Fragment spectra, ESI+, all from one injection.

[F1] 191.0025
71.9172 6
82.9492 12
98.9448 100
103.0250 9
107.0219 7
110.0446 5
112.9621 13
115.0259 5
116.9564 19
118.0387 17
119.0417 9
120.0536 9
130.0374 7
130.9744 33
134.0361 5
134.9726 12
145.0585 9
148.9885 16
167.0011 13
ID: Reads as inorganic or metal-containing ion. Observed at 84 s.

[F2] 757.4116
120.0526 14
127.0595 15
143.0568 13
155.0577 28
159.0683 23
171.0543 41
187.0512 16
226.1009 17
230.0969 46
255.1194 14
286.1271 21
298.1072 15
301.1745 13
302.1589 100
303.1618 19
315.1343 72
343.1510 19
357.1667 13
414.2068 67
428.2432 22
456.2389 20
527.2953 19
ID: Unknown. Observed at 183 s.

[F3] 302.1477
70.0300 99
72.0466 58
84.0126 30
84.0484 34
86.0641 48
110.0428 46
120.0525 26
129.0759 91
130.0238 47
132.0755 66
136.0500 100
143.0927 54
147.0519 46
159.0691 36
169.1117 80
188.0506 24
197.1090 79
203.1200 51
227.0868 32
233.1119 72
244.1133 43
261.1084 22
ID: Small ions: 143.0927 C5H11N4O+, 136.0500 C6H6N3O+. Observed at 147 s.

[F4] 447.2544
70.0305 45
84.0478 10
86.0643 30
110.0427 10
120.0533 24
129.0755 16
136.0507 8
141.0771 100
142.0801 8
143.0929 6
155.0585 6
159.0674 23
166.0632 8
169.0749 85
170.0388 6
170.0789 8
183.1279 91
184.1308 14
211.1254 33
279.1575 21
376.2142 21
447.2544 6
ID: Small ions: 143.0929 C5H11N4O+, 141.0771 C5H9N4O+. Observed at 182 s.

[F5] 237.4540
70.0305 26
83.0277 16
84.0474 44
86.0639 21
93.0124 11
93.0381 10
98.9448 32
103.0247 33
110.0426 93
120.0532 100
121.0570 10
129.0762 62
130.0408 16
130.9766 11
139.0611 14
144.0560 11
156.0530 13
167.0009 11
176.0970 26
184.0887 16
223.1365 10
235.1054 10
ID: No annotation. Observed at 155 s.

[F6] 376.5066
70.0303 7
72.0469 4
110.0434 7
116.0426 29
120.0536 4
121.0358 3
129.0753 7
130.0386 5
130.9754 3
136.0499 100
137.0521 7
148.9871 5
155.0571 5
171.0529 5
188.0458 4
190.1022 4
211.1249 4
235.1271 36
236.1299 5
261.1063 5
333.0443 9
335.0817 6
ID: Reads as inorganic or metal-containing ion. This scan alone may not settle the call. Observed at 106 s.

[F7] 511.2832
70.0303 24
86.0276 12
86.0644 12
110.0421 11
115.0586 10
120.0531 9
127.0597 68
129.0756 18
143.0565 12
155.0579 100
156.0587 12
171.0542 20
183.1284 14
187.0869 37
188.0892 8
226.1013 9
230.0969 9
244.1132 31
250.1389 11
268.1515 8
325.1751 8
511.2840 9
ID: Not annotated. Observed at 147 s.

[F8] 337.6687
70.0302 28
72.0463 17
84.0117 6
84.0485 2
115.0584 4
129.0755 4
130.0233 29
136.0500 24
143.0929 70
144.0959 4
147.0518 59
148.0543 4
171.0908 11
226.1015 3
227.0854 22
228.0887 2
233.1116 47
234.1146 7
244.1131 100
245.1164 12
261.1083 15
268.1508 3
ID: Small ions: 136.0500 C6H6N3O+. Observed at 151 s.

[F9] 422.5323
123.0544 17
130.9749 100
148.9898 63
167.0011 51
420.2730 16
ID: Reads as inorganic or metal-containing ion. Observed at 325 s.

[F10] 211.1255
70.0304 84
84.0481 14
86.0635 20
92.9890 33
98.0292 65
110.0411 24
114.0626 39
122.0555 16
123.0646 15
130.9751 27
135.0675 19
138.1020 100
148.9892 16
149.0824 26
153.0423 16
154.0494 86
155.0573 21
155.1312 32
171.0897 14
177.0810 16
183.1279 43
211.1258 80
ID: No confident match or formula. Observed at 56 s.

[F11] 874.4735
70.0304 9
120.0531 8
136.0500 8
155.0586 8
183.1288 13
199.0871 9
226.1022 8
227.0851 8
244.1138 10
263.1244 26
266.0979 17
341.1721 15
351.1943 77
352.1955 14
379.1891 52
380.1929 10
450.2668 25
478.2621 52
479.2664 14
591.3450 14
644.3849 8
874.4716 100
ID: Small ions: 136.0500 C6H6N3O+. Observed at 196 s.

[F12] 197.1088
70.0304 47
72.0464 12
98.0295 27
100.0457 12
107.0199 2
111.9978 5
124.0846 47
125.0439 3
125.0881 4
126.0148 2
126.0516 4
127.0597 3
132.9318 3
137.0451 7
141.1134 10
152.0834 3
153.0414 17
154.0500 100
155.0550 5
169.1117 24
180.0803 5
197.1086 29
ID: Not annotated. Observed at 94 s.

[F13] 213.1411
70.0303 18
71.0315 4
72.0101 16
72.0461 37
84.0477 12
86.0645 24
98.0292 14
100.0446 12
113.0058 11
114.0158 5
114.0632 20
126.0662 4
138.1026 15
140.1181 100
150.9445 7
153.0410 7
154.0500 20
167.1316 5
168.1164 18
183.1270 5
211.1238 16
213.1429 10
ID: No confident match or formula. Observed at 182 s.

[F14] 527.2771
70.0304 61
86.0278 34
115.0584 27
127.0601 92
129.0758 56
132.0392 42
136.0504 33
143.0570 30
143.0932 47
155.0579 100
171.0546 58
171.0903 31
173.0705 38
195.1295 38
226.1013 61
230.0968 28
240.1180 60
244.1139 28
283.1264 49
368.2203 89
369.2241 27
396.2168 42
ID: Small ions: 143.0932 C5H11N4O+. Observed at 149 s.

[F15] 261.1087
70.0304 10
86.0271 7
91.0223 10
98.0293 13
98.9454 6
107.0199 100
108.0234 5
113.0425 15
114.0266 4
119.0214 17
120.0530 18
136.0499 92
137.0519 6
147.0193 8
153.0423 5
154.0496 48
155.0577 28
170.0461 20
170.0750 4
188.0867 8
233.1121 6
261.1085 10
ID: Losses from the precursor: C3H9NO2 to 170.0461. Small ions: 154.0496 C7H8NO3+. Observed at 94 s.

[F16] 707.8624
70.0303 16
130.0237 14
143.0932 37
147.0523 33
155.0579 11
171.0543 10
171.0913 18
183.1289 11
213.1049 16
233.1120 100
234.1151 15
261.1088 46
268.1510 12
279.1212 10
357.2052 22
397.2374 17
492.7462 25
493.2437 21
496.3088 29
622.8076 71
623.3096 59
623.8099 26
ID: Small ions: 171.0913 C11H11N2+, 143.0932 C5H11N4O+. Observed at 169 s.

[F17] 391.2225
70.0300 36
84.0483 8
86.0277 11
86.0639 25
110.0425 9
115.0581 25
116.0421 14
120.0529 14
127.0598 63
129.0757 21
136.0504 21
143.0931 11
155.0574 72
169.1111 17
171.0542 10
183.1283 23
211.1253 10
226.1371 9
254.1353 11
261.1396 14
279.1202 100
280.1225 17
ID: Small ions: 143.0931 C5H11N4O+. Observed at 150 s.

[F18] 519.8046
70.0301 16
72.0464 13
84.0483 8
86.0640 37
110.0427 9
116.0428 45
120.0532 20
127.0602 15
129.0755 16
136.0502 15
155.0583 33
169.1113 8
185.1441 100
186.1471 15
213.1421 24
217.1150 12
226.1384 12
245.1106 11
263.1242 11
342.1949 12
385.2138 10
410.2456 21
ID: Small ions: 136.0502 C6H6N3O+. Observed at 185 s.

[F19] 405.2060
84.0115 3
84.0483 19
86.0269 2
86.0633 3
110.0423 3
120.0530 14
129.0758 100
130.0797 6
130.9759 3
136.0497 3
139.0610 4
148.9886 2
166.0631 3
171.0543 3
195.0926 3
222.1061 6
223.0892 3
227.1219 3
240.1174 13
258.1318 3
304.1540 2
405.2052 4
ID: Likely magnesium adduct ion: MgC14H34N2O8Na+. Observed at 122 s.

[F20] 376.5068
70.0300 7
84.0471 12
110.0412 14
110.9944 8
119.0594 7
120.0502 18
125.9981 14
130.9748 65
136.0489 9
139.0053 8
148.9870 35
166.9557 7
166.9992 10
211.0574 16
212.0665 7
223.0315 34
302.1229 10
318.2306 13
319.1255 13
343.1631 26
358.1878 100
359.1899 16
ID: Reads as inorganic or metal-containing ion. This scan alone may not settle the call. Observed at 273 s.

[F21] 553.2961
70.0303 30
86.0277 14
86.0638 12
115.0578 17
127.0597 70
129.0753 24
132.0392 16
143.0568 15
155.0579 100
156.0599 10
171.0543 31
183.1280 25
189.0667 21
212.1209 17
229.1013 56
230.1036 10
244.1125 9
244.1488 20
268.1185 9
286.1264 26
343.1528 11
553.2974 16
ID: Unknown. Observed at 144 s.

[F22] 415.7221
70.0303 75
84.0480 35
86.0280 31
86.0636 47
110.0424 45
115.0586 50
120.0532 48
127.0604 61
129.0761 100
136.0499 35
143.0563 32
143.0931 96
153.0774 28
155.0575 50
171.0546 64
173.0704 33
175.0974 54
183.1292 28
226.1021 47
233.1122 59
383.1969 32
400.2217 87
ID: Small ions: 153.0774 C6H9N4O+, 143.0931 C5H11N4O+. Observed at 145 s.

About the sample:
Species: Bacillus sp.
Mass spectrometer: impact HD
Preparation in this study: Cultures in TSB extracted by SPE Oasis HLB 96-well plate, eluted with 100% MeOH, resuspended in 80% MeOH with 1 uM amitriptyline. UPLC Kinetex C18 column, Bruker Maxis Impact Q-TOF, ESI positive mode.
Sample: medium: TSB; extract: SPE HLB, 100% MeOH elution; setting: human skin isolate; material: culture extract of skin isolate
Study: Human Skin Microbiome Isolates
